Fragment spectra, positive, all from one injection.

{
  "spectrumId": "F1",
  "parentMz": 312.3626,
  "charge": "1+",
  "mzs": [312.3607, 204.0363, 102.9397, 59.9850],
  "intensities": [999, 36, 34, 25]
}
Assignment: Tentative composition C21H46N+. A better scan would help confirm this. Eluted at 530 s.

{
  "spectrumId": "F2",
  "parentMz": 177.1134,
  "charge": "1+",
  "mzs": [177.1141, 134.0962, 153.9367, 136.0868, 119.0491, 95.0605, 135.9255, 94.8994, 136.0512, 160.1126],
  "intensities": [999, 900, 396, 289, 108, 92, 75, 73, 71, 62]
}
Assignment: Tentative composition C9H13N4+. Eluted at 534 s.

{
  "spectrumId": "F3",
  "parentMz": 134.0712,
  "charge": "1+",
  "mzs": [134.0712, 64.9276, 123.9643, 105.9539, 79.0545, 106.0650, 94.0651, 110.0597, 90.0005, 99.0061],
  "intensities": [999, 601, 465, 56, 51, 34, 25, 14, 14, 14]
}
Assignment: The ion is C7H8N3+. Some main peaks are unassigned, so the spectrum may be mixed. Eluted at 542 s.

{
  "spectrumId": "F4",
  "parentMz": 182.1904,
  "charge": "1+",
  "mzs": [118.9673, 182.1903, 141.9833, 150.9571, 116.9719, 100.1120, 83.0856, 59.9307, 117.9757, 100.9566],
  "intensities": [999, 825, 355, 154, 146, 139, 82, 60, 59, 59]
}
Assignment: The ion is C12H24N+. Some main peaks are unassigned, so the spectrum may be mixed. Eluted at 545 s.

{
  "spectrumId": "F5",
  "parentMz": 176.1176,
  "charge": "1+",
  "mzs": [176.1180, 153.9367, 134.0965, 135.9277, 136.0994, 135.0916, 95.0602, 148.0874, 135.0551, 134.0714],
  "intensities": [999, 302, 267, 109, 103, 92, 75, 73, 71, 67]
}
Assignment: Tentative composition C10H14N3+. A better scan would help confirm this. Eluted at 551 s.
Peak formulas, by exact mass: 95.0602 C5H7N2+ (loss of C5H7N); 134.0714 C7H8N3+ (loss of C3H6); 134.0965 C9H12N+ (loss of CH2N2); 135.0916 C8H11N2+ (loss of C2H3N); 136.0994 C8H12N2+•; 148.0874 C8H10N3+ (loss of C2H4); 176.1180 C10H14N3+ precursor

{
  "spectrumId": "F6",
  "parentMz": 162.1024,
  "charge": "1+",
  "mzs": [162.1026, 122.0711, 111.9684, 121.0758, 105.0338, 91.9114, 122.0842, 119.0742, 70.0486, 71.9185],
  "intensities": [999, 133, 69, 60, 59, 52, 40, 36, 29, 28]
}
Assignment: Tentative composition C9H12N3+. Eluted at 558 s.

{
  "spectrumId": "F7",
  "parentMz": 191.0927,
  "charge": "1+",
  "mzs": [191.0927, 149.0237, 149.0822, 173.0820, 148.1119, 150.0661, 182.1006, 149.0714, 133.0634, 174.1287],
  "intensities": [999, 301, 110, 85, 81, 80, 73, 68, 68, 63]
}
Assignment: The ion is C9H11N4O+. A better scan would help confirm this. Eluted at 562 s.

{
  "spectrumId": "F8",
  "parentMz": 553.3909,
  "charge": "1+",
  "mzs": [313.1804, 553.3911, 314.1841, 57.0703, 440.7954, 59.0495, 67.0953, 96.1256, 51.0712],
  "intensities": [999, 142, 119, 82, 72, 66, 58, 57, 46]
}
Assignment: [M+Na]+ of C30H58O5S; probably CCCCCCCCCCCCOC(=O)CCSCCC(=O)OCCCCCCC(O)CCCCC or a near isomer. This ion alone may not settle the call. Eluted at 582 s.
Peak formulas, by exact mass: 57.0703 C4H9+; 59.0495 C3H7O+; 313.1804 C15H30NaO3S+; 553.3911 C30H58NaO5S+ precursor

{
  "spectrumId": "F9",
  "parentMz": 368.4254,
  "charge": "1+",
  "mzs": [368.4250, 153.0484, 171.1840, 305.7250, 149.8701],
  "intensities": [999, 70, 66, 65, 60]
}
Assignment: Tentative composition C25H54N+. Eluted at 605 s.

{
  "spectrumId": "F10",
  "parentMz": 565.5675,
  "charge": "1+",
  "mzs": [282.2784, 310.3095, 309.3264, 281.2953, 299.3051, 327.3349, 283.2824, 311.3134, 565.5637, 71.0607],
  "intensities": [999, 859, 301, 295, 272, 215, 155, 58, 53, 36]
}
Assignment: [M+H]+ of C36H72N2O2; probably N-[2-(hexadecanoylamino)ethyl]octadecanamide, CCCCCCCCCCCCCCCCCC(=O)NCCNC(=O)CCCCCCCCCCCCCCC or a near isomer. Class: Fatty Acyls. Eluted at 643 s.
Ranked candidates for C36H72N2O2 [M+H]+: N-[2-(hexadecanoylamino)ethyl]octadecanamide, CCCCCCCCCCCCCCCCCC(=O)NCCNC(=O)CCCCCCCCCCCCCCC 73%; something else 27%
Peak formulas, by exact mass: 281.2953 C18H37N2+; 282.2784 C18H36NO+; 299.3051 C18H39N2O+; 309.3264 C20H41N2+; 310.3095 C20H40NO+; 565.5637 C36H73N2O2+ precursor

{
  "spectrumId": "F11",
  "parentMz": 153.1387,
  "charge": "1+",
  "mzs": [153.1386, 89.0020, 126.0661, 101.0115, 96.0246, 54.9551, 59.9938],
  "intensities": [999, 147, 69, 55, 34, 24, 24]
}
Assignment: Tentative composition C9H17N2+. This ion alone may not settle the call. Eluted at 672 s.

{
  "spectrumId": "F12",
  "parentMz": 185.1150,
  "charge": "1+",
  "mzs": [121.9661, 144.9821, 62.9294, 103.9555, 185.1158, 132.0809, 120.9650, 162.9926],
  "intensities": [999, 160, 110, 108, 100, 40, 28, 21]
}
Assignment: Reads as inorganic or metal-containing ion. Eluted at 706 s.

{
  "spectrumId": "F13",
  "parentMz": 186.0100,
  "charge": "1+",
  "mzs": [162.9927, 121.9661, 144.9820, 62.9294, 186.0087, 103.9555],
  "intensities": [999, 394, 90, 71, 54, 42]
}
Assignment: Reads as inorganic or metal-containing ion. Eluted at 709 s.

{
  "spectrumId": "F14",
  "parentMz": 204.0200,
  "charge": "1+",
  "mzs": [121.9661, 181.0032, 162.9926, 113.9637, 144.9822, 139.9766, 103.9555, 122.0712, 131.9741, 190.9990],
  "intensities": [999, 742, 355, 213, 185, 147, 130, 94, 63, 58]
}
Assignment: Reads as metal adduct ion. Eluted at 709 s.

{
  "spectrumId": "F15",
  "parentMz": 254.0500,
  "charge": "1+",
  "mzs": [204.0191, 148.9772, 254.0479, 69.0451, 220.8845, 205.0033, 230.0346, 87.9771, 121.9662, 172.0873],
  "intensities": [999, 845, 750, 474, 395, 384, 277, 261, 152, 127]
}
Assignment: No formula scored well. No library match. Eluted at 709 s.

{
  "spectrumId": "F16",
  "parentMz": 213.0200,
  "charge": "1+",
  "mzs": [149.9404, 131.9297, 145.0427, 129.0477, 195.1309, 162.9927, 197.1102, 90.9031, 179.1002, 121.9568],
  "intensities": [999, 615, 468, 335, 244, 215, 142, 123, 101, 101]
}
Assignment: Reads as iron adduct ion (FeC6H11N3O2+). Eluted at 710 s.

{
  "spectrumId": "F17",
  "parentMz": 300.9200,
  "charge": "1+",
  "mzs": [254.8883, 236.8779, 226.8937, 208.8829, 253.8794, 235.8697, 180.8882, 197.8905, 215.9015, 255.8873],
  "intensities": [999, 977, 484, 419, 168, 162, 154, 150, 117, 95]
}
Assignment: Reads as inorganic or metal-containing ion. Eluted at 713 s.

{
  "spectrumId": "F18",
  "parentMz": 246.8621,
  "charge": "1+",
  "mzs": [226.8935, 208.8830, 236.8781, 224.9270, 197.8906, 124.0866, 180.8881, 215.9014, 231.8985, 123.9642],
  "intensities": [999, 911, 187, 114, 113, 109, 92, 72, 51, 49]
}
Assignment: Reads as inorganic or metal-containing ion. Eluted at 716 s.

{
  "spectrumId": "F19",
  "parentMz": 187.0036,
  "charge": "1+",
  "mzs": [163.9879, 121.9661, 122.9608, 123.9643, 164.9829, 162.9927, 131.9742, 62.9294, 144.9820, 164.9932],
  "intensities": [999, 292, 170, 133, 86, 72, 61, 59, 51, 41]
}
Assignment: Reads as inorganic or metal-containing ion. Eluted at 720 s.

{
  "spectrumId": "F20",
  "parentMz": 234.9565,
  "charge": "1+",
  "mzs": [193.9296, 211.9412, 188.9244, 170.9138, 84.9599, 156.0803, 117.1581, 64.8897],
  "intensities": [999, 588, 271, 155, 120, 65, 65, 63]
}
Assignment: Reads as inorganic or metal-containing ion. Eluted at 733 s.

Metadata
Acquired on: Q Exactive
Method: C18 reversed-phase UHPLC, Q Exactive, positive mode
Run type: blank
Title: SEED - Rat Cecum
Accession: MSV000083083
